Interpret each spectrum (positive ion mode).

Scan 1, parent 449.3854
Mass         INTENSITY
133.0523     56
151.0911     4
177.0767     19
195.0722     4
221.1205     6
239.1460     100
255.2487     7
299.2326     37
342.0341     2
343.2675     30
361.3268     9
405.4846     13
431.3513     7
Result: The ion is C25H53O6+. A better scan would help confirm this. Much of the strong signal is not assigned to this ion. RT 10.2 min.

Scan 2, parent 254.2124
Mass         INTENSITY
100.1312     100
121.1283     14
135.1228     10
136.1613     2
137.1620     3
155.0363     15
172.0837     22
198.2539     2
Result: The ion is C15H28NO2+. A better scan would help confirm this. Much of the strong signal is not assigned to this ion. RT 10.1 min.

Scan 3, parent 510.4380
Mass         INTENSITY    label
97.1013      3
105.0704     3
133.0865     39
159.1178     2
173.1332     100          C13H17+
177.1129     12
185.1330     4            C14H17+
239.1504     2
255.2118     15           C19H27+
283.1762     7            C12H27O7+
493.4125     2
Result: Tentatively CCCCCCCCCCCCCCCOCCOCCOCCOCCOCCOCCO or a related isomer (C27H56O7, [M+NH4]+). Likely class: Organooxygen compounds. A better scan would help confirm this. RT 10.1 min.
Possible structures for C27H56O7 [M+NH4]+ (probability): CCCCCCCCCCCCCCCOCCOCCOCCOCCOCCOCCO: 0.36 | other: 0.64

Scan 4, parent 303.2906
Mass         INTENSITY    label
107.0707     100          C4H11O3+ (C14H28 lost)
117.0364     7
149.1333     6            C11H17+ (C7H22O3 lost)
163.8257     7
207.1181     7
221.0805     7
221.1324     12
233.1352     13
247.1499     21
253.2100     6
257.2274     7
259.9589     9
261.1650     14
Result: Likely formula C18H38O3 ([M+H]+, ion C18H39O3+). A better scan would help confirm this. RT 10.2 min.
Possible structures for C18H38O3 [M+H]+ (probability): 2-(2-tetradecoxyethoxy)ethanol, CCCCCCCCCCCCCCOCCOCCO: 0.39 | other: 0.61

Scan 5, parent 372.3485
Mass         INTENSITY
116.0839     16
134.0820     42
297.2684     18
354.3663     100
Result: Ion formula probably C22H46NO3+. Much of the strong signal is not assigned to this ion. RT 10.0 min.

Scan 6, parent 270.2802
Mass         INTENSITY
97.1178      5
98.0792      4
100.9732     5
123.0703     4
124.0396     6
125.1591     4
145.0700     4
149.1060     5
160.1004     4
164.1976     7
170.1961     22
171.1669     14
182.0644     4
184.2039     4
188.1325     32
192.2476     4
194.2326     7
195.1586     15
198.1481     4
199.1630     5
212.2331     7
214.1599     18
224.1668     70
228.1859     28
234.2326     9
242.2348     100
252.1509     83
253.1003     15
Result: Ion formula probably C17H36NO+. A better scan would help confirm this. Much of the strong signal is not assigned to this ion. RT 10.0 min.

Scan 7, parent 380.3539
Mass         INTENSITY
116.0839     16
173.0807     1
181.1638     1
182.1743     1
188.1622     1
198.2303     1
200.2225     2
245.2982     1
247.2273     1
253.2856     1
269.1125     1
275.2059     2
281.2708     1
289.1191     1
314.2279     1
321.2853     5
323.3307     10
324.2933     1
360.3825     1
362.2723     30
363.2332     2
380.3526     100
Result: The ion is C24H46NO2+. This ion alone may not settle the call. RT 10.0 min.

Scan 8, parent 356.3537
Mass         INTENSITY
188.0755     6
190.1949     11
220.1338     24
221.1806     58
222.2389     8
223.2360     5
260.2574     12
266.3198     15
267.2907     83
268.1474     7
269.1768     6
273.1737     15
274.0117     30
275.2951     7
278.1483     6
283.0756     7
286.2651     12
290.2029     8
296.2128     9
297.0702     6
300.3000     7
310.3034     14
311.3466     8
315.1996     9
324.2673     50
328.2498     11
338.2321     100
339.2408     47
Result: Ion formula probably C22H46NO2+. Much of the strong signal is not assigned to this ion. RT 10.2 min.

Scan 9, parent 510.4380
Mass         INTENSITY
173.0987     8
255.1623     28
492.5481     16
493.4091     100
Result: The ion is C27H60NO7+. A better scan would help confirm this. RT 10.1 min.

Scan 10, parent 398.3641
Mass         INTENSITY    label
98.0969      19           C6H12N+
116.1076     67           C6H14NO+
134.1182     100          C6H16NO2+
323.2961     13           C21H39O2+ (C3H9NO lost)
380.3542     66           C24H46NO2+ (H2O lost)
398.3648     20           C24H48NO3+ precursor
Result: A weak lead: FA 18:1 amide of diisopropanolamine, C24H47NO3, [M+H]+. RT 10.0 min.

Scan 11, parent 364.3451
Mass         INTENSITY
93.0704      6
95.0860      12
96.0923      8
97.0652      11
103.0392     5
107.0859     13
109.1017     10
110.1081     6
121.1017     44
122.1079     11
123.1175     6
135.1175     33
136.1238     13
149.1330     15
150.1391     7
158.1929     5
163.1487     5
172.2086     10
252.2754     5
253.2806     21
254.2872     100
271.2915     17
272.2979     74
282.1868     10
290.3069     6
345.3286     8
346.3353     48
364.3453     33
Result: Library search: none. Formula: undetermined. Precursor loses H2O to 346.3353. Small ions: 149.1330 C11H17+, 135.1175 C10H15+, 123.1175 C9H15+, 121.1017 C9H13+, 109.1017 C8H13+, 107.0859 C8H11+, 103.0392 C4H7O3+, 97.0652 C6H9O+, 95.0860 C7H11+, 93.0704 C7H9+. RT 10.0 min.

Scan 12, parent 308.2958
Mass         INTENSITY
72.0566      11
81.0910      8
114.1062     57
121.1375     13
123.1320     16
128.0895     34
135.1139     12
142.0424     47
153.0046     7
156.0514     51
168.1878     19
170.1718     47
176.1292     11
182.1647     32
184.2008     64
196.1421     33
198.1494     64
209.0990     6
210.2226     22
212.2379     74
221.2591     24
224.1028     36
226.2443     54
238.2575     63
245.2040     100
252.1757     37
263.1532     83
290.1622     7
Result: Ion formula probably C20H38NO+. A better scan would help confirm this. Much of the strong signal is not assigned to this ion. RT 10.0 min.

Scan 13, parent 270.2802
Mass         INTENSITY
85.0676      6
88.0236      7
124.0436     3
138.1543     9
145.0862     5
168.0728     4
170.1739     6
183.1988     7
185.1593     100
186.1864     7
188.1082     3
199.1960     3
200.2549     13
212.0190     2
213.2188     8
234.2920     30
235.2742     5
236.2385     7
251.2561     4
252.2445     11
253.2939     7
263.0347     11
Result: Ion formula probably C17H36NO+. Much of the strong signal is not assigned to this ion. RT 9.9 min.

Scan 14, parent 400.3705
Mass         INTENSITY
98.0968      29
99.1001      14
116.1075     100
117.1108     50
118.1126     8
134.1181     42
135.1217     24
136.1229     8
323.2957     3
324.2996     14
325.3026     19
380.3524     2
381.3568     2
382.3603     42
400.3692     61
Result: Likely formula C24H47NO3 ([M+H]+, ion C24H48NO3+). The selected precursor is its M+2 isotope peak. RT 9.9 min.

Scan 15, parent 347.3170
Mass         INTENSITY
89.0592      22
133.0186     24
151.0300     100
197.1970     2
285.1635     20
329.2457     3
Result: The ion is C20H43O4+. A better scan would help confirm this. Much of the strong signal is not assigned to this ion. RT 9.9 min.

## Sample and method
Source: Homo sapiens
Instrument: LTQ Orbitrap Velos
Strain: HEK293T-ACE2
Time: 24 h
Material: cells
Treatment: SARS-CoV-2 infection (USA-WA1/2020)
Project: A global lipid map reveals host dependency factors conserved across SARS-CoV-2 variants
